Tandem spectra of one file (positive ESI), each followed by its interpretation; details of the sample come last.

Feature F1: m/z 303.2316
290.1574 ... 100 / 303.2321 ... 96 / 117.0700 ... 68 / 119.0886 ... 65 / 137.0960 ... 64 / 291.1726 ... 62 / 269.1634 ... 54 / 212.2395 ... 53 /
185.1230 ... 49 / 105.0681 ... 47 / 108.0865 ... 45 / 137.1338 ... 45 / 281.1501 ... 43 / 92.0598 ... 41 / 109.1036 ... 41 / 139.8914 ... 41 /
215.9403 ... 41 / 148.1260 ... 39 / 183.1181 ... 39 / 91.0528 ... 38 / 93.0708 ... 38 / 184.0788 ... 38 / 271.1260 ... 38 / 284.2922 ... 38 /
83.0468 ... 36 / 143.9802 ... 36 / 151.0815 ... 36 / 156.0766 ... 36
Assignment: Best ion formula, uncertain: C20H31O2+. Some main peaks are unassigned, so the spectrum may be mixed. RT 7.9 min.

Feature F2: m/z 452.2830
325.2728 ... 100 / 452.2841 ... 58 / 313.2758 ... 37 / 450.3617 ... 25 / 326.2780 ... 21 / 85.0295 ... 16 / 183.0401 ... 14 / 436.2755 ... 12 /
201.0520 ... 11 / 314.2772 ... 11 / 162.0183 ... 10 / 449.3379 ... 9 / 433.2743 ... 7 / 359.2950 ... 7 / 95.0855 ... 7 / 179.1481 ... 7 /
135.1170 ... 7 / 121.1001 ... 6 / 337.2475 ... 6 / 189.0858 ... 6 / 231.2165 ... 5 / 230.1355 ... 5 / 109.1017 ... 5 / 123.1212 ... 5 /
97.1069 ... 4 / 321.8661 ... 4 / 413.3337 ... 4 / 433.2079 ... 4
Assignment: Best ion formula, uncertain: C25H42NO4S+. This scan alone may not settle the call. RT 8.4 min.
Peak assignments: 95.0855 = C7H11+ | 109.1017 = C8H13+ | 135.1170 = C10H15+ | 313.2758 = C22H35N+• | 325.2728 = C20H37O3+ loss of C5H5NOS | 359.2950 = C24H39O2+ loss of CH3NO2S | 452.2841 = precursor
Ranked candidates for C25H41NO4S [M+H]+: CC(=O)NC(CS(=O)CC=C(C)CCC=C(C)CCC=C(C)CCC=C(C)C)C(=O)O (0.34) | not listed (0.66)

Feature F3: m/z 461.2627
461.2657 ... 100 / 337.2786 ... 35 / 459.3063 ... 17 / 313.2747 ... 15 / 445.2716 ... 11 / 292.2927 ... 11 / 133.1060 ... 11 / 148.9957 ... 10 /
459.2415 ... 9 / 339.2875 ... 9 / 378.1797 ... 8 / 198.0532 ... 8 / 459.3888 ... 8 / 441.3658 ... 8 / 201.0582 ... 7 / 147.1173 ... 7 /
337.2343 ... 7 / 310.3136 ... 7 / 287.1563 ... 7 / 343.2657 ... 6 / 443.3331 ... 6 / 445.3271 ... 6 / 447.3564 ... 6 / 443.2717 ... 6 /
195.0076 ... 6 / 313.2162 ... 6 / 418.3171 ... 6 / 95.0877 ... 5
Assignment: Ion formula C21H43NaO7P+; adduct and structure open. This ion alone may not settle the call. RT 8.8 min.

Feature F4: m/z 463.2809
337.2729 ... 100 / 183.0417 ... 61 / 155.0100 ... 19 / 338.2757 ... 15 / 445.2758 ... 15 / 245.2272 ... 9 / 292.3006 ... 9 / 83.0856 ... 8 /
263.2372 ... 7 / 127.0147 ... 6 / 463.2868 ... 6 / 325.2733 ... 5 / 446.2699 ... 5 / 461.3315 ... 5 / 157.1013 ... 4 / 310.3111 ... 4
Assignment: Likely CCCCCC=CCC=CCCCCCCCC(=O)OCC(O)COP(=O)(O)OCC or a close isomer (C23H43O7P, [M+H]+). Class: Glycerophospholipids. RT 8.4 min.
Peak assignments: 83.0856 = C6H11+ | 127.0147 = C2H8O4P+ | 155.0100 = C3H8O5P+ | 157.1013 = C12H13+ | 183.0417 = C5H12O5P+ | 245.2272 = C18H29+ | 263.2372 = C18H31O+ | 325.2733 = C20H37O3+ loss of C3H7O4P | 337.2729 = C21H37O3+ loss of C2H7O4P | 463.2868 = precursor
Ranked candidates for C23H43O7P [M+H]+: CCCCCC=CCC=CCCCCCCCC(=O)OCC(O)COP(=O)(O)OCC (0.71) | not listed (0.29)

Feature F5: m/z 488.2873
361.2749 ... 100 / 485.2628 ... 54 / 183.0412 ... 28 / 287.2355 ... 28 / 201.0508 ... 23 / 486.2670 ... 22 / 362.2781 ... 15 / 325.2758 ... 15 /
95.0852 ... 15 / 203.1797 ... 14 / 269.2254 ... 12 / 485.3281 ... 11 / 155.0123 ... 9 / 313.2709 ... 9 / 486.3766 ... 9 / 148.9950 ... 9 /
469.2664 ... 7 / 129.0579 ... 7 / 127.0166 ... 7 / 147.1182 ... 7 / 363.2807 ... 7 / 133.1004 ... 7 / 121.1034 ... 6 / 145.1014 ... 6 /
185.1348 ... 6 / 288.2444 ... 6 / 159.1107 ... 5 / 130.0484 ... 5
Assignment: Small ions: 145.1014 C11H13+, 95.0852 C7H11+. Formula: undetermined. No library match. RT 8.2 min.

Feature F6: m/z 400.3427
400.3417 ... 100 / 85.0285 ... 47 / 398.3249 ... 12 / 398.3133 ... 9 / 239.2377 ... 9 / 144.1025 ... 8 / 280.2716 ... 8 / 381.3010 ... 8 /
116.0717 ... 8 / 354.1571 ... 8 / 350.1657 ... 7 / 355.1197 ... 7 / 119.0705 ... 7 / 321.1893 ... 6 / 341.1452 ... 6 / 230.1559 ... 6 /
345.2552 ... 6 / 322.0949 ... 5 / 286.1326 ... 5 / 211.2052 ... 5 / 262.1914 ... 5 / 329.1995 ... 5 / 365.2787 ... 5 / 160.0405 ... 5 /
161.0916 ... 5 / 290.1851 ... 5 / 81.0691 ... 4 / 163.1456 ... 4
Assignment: Ion formula C23H46NO4+; adduct and structure open. RT 8.5 min.

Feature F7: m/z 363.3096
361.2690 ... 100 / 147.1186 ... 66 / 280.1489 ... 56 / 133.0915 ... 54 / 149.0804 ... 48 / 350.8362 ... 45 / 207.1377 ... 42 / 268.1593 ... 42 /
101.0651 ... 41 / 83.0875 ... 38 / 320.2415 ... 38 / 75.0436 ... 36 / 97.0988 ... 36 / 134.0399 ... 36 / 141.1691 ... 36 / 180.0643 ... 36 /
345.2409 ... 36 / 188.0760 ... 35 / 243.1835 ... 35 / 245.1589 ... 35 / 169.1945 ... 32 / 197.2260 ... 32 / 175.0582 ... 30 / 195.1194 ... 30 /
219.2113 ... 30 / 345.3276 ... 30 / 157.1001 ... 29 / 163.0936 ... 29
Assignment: Ion formula C20H43O5+; adduct and structure open. This scan alone may not settle the call. RT 8.4 min.

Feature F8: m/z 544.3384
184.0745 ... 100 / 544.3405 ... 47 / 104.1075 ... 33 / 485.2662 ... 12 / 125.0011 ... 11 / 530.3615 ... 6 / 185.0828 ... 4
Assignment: Ion formula C26H52NNaO7P+; adduct and structure open. This scan alone may not settle the call. RT 7.9 min.

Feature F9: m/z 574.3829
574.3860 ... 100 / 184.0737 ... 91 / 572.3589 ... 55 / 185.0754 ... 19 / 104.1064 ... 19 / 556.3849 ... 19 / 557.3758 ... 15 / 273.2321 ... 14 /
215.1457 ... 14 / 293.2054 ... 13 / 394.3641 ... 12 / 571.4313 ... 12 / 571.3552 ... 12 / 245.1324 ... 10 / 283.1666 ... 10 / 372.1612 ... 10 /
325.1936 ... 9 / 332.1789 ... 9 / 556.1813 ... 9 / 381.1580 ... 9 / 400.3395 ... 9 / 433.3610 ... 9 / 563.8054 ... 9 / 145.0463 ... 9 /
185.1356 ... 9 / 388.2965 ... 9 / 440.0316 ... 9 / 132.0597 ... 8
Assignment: Best ion formula, uncertain: C30H57NO7P+. This scan alone may not settle the call. RT 8.3 min.

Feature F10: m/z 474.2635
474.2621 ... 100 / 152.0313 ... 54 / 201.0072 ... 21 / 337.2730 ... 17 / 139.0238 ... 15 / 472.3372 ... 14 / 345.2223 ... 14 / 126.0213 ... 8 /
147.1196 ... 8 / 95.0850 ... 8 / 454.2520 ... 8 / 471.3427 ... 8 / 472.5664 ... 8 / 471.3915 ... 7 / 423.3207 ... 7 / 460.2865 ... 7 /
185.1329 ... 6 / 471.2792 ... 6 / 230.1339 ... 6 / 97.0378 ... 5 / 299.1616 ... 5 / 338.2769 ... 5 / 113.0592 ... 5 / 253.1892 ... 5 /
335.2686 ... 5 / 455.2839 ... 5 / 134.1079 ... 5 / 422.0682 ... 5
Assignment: Precursor loses C5H7NO3 to 345.2223. Small ions: 95.0850 C7H11+. Formula: undetermined. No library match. RT 8.0 min.

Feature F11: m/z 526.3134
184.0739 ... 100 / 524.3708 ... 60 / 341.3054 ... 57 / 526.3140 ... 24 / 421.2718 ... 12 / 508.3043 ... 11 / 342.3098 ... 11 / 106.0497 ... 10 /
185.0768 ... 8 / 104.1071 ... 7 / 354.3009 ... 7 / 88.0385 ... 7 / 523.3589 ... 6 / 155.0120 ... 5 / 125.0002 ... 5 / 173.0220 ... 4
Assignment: Tentatively the lipid LPS 18:0 (C24H48NO9P, [M+H]+). RT 8.2 min.
Peak assignments: 88.0385 = C3H6NO2+ | 104.1071 = C5H14NO+ | 106.0497 = C3H8NO3+ | 125.0002 = C2H6O4P+ | 173.0220 = C3H10O6P+ | 184.0739 = C5H15NO4P+ | 341.3054 = C21H41O3+ loss of C3H8NO6P | 354.3009 = C21H40NO3+ loss of C3H9O6P | 421.2718 = C21H42O6P+ loss of C3H7NO3 | 508.3043 = C24H47NO8P+ loss of H2O | 526.3140 = precursor

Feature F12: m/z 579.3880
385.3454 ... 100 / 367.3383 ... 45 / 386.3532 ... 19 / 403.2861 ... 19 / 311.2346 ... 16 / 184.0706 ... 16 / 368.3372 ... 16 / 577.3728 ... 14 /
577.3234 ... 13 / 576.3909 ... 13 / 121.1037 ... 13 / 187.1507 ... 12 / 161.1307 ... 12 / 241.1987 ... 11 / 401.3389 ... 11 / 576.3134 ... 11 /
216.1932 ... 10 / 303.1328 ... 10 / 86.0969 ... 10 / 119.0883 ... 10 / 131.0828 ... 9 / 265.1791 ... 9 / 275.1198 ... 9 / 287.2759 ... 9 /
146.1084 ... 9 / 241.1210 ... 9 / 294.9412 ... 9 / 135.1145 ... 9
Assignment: Ion formula C33H55O8+; adduct and structure open. RT 7.8 min.

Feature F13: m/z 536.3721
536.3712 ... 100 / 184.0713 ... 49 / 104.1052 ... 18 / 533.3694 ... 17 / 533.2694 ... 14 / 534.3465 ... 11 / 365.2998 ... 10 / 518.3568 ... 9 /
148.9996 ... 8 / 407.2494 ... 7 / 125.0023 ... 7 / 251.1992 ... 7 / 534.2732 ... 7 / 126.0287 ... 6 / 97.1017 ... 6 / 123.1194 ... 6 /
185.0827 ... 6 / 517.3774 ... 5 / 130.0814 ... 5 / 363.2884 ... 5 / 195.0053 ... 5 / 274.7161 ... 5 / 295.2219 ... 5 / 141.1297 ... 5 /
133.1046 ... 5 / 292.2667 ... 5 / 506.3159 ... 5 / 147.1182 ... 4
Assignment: Best ion formula, uncertain: C27H55NO7P+. RT 8.1 min.

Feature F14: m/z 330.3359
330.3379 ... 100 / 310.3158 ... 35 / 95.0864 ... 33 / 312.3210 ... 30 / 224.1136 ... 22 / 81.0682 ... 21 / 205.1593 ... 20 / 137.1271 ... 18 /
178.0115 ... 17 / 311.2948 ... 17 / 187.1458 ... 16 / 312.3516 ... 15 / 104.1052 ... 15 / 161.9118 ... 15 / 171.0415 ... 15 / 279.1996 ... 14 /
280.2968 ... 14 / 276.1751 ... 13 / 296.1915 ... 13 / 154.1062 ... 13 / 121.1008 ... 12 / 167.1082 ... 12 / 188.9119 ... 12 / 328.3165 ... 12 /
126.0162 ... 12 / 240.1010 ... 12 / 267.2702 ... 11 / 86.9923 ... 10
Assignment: Best ion formula, uncertain: C20H44NO2+. Some main peaks are unassigned, so the spectrum may be mixed. RT 8.1 min.

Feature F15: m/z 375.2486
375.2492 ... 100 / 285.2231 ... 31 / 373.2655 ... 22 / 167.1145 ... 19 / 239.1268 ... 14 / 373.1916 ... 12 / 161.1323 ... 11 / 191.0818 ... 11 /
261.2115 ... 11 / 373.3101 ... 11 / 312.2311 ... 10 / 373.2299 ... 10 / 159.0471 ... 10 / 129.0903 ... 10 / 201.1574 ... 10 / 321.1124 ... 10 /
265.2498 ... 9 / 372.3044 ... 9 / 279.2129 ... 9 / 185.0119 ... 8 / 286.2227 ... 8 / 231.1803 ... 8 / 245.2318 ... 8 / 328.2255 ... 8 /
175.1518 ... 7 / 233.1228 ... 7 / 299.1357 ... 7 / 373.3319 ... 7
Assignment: Best ion formula, uncertain: C21H36NaO4+. This scan alone may not settle the call. RT 8.5 min.

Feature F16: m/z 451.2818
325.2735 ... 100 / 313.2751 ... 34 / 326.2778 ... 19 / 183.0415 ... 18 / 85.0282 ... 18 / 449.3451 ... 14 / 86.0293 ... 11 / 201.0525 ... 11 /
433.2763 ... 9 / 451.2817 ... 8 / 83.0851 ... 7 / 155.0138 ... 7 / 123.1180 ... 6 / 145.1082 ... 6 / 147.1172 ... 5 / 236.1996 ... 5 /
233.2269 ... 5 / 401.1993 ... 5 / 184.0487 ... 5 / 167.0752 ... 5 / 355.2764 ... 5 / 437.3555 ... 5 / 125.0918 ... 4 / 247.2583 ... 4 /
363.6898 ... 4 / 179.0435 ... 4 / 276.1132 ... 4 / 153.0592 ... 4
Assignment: Best ion formula, uncertain: C22H44O7P+. RT 8.5 min.
Peak assignments: 83.0851 = C6H11+ | 85.0282 = C4H5O2+ | 147.1172 = C11H15+ | 183.0415 = C5H12O5P+ | 201.0525 = C5H14O6P+ | 233.2269 = C17H29+ | 313.2751 = C19H37O3+ loss of C3H7O4P | 325.2735 = C20H37O3+ loss of C2H7O4P | 451.2817 = precursor

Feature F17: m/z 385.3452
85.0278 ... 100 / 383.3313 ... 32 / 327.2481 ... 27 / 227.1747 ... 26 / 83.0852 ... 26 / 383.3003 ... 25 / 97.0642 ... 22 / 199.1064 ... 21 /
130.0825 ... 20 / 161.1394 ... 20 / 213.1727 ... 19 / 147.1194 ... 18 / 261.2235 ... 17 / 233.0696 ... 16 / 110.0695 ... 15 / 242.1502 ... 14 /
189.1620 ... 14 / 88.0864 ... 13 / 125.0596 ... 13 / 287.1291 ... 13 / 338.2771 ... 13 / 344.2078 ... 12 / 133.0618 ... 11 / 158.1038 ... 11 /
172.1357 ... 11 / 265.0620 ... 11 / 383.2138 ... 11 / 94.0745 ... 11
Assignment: Small ions: 161.1394 C6H17N4O+, 88.0864 C3H10N3+, 85.0278 C4H5O2+, 83.0852 C6H11+. Formula: undetermined. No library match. RT 7.3 min.

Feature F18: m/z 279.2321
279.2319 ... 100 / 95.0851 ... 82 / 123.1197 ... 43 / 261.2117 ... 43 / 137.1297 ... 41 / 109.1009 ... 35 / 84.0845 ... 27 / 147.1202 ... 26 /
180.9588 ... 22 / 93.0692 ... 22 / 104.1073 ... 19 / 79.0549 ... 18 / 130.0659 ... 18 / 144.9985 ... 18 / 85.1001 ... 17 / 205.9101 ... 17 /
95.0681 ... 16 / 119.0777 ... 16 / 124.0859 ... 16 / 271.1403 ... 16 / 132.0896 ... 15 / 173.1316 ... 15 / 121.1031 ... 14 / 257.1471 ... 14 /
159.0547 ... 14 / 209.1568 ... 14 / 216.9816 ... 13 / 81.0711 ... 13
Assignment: Ion formula C18H31O2+; adduct and structure open. Some main peaks are unassigned, so the spectrum may be mixed. RT 7.5 min.

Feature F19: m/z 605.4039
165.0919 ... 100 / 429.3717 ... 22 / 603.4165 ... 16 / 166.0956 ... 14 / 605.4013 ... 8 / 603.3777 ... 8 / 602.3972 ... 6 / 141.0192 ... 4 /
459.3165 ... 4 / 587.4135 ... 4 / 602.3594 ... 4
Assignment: C35H57O8+; most likely C35H56O8 as [M+H]+. No structure assigned. This scan alone may not settle the call. RT 8.7 min.
Peak assignments: 141.0192 = C6H5O4+ | 165.0919 = C10H13O2+ | 429.3717 = C29H49O2+ loss of C6H8O6 | 605.4013 = precursor

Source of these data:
Species: Mus musculus
Acquired on: maXis
Preparation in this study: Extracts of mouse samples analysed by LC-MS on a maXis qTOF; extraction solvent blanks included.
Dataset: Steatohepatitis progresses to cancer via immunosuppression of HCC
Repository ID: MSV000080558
